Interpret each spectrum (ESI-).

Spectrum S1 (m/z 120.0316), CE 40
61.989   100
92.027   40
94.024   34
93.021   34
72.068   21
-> Tentative composition C4H2N5-. Much of the strong signal is not assigned to this ion. RT = 205 s

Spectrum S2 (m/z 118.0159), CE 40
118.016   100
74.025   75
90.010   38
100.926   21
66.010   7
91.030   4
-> Fragments with one fitting formula: 74.025 C2H4NO2-. The spectrum may be mixed. RT = 205 s

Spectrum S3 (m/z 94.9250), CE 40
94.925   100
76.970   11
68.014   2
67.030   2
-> Reads as inorganic or metal-containing ion. RT = 205 s

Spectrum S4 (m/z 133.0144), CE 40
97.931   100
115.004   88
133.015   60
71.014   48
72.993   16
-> The ion is C4H5O5-. The spectrum may be mixed. RT = 206 s.
Peaks:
  71.014 C3H3O2-
  72.993 C2HO3-
  115.004 C4H3O4-
  133.015 precursor

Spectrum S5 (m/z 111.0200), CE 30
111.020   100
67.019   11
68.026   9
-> The ion is C4H3N2O2-. This scan alone may not settle the call. RT = 206 s

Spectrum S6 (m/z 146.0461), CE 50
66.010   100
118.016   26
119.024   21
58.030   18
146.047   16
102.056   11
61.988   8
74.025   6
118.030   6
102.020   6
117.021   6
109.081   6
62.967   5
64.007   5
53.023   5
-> The ion is C5H8NO4-. The spectrum may be mixed. RT = 206 s

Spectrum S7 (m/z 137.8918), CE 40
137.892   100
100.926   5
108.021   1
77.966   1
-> Reads as inorganic or metal-containing ion. RT = 206 s

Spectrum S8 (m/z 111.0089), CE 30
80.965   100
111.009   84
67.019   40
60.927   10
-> C5H3O3-; most likely C5H4O3 as [M-H]-. No structure assigned. The spectrum may be mixed. RT = 207 s

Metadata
Instrument: Thermo Orbitrap Exploris 120
Run type: pooled QC
Sample metadata: material: Tumor cells; chromatography: HILIC; Atlantis Premier BEH Z-HILIC Column (2.1 × 100 mm, 1.7 μm)
Dataset: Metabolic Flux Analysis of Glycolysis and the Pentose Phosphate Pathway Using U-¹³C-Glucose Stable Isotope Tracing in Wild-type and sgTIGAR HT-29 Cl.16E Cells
